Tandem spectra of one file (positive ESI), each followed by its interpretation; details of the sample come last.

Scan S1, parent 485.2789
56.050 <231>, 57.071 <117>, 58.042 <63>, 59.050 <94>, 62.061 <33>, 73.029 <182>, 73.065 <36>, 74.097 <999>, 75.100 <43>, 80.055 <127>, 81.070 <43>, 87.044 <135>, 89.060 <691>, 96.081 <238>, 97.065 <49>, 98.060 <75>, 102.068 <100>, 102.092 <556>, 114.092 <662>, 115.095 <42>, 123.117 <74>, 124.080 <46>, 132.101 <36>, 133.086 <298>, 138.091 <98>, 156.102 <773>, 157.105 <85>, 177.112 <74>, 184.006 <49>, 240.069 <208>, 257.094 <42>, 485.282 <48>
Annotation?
Fragments with one fitting formula: 133.086 C6H13O3+, 114.092 C6H12NO+, 102.092 C5H12NO+, 89.060 C4H9O2+, 74.097 C4H12N+. Possible markers: 133.086 (polyethylene glycol unit), 89.060 (polyethylene glycol unit). Elutes at 4.4 min.

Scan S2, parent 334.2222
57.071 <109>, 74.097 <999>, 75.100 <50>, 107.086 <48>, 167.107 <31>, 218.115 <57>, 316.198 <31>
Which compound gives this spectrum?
Main product ions: 107.086 C8H11+, 74.097 C4H12N+, 57.071 C4H9+. Tentative composition C16H32NO6+. Elutes at 4.4 min.

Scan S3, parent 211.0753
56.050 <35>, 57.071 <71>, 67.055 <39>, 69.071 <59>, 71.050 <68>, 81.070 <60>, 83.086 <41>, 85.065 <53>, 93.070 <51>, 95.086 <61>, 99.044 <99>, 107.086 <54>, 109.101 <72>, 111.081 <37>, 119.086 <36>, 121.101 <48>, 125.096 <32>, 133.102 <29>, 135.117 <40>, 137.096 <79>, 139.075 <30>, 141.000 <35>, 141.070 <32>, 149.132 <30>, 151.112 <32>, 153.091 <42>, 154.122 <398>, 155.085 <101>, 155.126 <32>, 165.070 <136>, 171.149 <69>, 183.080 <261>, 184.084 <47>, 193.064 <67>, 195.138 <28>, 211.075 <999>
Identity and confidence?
Mass differences fit CO to 183.080, CH2O2 to 165.070. Assigned ions: 183.080 C13H11O+, 165.070 C13H9+, 155.085 C12H11+, 141.070 C11H9+. Tentative composition C14H11O2+. Elutes at 4.4 min.

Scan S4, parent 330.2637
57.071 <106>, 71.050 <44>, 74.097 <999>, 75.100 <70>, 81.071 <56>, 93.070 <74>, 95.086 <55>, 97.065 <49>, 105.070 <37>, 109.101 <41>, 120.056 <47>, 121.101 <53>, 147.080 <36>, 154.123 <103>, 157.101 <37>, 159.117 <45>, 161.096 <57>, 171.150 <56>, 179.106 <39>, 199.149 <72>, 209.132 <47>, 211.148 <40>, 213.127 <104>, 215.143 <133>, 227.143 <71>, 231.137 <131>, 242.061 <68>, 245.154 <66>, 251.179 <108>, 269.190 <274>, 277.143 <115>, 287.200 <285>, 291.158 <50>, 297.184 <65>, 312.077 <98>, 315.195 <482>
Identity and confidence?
Peaks explained: 199.149 C15H19+, 161.096 C11H13O+, 154.123 C9H16NO+, 93.070 C7H9+, 81.071 C6H9+, 57.071 C4H9+. Composition C18H36NO4+; not identified further. Some main peaks are unassigned, so the spectrum may be mixed. Elutes at 4.4 min.

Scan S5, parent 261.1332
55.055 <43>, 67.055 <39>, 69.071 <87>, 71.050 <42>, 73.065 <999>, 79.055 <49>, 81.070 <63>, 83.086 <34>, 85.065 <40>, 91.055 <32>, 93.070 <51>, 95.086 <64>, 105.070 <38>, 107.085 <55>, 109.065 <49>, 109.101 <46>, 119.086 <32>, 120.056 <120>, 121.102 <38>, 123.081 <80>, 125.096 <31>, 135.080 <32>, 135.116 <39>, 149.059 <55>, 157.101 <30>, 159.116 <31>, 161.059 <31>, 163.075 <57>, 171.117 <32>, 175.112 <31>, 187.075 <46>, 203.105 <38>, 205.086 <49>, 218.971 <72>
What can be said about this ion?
Peaks explained: 73.065 C4H9O+, 69.071 C5H9+. Tentative composition C12H21O6+. Elutes at 4.4 min.
Possible structures for C12H20O6 [M+H]+ (probability): 0.18 bis(1-methoxypropan-2-yl) (Z)-but-2-enedioate, COCC(C)OC(=O)C=CC(=O)OC(C)COC | 0.82 not listed

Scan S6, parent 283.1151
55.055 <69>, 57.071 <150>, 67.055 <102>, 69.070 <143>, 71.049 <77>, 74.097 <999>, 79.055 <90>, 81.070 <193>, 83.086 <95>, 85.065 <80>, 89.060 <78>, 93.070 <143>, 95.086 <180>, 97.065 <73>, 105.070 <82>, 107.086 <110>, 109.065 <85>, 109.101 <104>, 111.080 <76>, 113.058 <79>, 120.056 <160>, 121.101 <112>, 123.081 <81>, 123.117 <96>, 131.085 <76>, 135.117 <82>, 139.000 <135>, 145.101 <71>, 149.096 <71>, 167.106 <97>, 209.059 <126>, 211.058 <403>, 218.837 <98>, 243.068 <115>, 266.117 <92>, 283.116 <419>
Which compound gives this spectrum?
Tentative composition C12H20NaO6+. The call may need more than this one scan. Elutes at 4.4 min.

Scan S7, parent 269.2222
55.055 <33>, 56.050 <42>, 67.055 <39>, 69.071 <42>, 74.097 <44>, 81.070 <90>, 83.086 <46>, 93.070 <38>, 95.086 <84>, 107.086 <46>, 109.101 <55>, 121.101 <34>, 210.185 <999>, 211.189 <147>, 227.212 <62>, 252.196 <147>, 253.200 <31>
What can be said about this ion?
Mass differences fit NH3 to 252.196. Main product ions: 252.196 C15H26NO2+, 210.185 C13H24NO+, 81.070 C6H9+. Tentative composition C15H29N2O2+. Elutes at 4.4 min.

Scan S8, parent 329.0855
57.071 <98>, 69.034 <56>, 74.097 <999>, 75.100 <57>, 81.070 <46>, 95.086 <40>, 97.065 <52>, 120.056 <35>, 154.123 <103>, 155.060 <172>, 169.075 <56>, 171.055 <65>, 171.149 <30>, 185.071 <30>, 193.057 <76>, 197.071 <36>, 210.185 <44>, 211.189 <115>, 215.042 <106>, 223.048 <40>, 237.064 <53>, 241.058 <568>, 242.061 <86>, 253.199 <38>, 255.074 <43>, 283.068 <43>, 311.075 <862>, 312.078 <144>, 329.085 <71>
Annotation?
Fragments with one fitting formula: 97.065 C6H9O+, 74.097 C4H12N+, 57.071 C4H9+. Elutes at 4.4 min.

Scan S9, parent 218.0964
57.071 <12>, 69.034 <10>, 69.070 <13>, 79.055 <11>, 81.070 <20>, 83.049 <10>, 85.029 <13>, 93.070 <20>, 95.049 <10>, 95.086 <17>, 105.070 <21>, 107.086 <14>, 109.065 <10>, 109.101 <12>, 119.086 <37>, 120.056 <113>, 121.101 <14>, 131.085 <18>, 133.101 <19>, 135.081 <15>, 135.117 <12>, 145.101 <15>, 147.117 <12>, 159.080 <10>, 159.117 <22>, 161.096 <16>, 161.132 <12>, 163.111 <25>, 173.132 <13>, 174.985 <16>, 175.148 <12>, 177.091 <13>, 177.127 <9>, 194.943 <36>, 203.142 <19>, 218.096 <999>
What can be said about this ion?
Fragments with one fitting formula: 95.086 C7H11+, 93.070 C7H9+, 85.029 C4H5O2+, 81.070 C6H9+, 69.070 C5H9+. Elutes at 4.4 min.

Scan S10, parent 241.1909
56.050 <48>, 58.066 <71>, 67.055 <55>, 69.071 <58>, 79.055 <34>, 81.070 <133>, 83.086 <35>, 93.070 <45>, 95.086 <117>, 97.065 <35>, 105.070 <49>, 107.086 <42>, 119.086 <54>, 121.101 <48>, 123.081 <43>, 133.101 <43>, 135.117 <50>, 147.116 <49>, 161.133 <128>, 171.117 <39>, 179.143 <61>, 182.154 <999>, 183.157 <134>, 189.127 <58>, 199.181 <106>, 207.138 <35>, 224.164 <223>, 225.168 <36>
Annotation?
Mass differences fit NH3 to 224.164, C2H2O to 199.181. Peaks explained: 224.164 C13H22NO2+, 182.154 C11H20NO+, 161.133 C12H17+, 81.070 C6H9+. Tentative composition C13H25N2O2+. Elutes at 4.5 min.

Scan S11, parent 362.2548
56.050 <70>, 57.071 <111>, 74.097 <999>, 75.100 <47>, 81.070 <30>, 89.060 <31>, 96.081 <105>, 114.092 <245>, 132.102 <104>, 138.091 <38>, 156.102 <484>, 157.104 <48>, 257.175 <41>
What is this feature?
Fragments with one fitting formula: 132.102 C6H14NO2+, 114.092 C6H12NO+, 96.081 C6H10N+, 74.097 C4H12N+. Elutes at 4.5 min.

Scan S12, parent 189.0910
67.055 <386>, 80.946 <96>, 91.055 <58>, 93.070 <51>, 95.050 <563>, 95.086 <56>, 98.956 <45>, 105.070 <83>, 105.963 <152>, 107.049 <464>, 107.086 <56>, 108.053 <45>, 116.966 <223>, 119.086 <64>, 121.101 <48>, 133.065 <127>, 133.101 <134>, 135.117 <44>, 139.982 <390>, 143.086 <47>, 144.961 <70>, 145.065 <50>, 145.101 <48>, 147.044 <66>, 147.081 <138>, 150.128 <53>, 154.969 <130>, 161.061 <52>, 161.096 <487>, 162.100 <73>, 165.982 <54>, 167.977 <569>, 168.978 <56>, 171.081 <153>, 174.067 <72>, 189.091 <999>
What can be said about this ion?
Mass differences fit H2O to 171.081, CO to 161.096, C2H2O to 147.081, C3H6 to 147.044. Fragments: 171.081 C12H11O+, 161.096 C11H13O+, 147.081 C10H11O+, 107.049 C7H7O+, 95.050 C6H7O+, 67.055 C5H7+. Composition C12H13O2+; not identified further. Elutes at 4.5 min.

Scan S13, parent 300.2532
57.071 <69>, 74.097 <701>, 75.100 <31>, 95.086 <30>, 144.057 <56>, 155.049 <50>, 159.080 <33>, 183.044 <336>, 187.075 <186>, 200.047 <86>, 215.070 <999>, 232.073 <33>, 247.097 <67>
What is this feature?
Fragments: 74.097 C4H12N+, 57.071 C4H9+. Likely formula C17H33NO3 ([M+H]+, ion C17H34NO3+). Some main peaks are unassigned, so the spectrum may be mixed. Elutes at 4.5 min.

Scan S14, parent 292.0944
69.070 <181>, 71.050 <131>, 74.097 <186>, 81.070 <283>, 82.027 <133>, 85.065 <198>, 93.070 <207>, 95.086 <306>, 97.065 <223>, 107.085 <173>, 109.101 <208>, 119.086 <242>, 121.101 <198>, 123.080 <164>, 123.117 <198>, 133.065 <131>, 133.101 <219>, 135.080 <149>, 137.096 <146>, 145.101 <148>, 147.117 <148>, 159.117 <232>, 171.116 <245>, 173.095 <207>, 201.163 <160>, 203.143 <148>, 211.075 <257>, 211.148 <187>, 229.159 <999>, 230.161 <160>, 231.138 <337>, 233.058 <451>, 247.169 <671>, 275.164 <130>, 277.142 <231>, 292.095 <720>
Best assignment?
Fragments with one fitting formula: 119.086 C9H11+, 109.101 C8H13+, 97.065 C6H9O+, 95.086 C7H11+, 81.070 C6H9+. Elutes at 4.5 min.

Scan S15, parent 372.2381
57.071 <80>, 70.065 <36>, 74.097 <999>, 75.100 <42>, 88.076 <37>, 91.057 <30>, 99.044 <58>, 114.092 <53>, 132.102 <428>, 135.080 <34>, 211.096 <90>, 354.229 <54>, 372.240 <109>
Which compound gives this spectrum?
Peaks explained: 211.096 C11H15O4+, 132.102 C6H14NO2+, 74.097 C4H12N+, 57.071 C4H9+. Likely formula C19H33NO6 ([M+H]+, ion C19H34NO6+). Elutes at 4.6 min.

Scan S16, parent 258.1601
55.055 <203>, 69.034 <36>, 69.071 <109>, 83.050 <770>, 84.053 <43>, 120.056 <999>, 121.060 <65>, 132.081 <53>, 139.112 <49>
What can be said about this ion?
Candidate ion formulas, none certain: C15H20N3O+ 0.67. If right, neutral C15H19N3O, [M+H]+. Under C15H20N3O+: fragments: 120.056 C6H6N3+, 83.050 C5H7O+, 55.055 C4H7+. Elutes at 4.6 min.

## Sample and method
Source given for the study: environmental samples
Instrument: Q Exactive HF
Preparation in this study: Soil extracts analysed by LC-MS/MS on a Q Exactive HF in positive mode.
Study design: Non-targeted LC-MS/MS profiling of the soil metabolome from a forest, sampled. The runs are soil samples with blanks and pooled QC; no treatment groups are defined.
Material: forest soil
Method: positive mode LC-MS/MS, Q Exactive HF
Setting: forest
Study: Tuebingen Forest Soil Meta-Metabolome
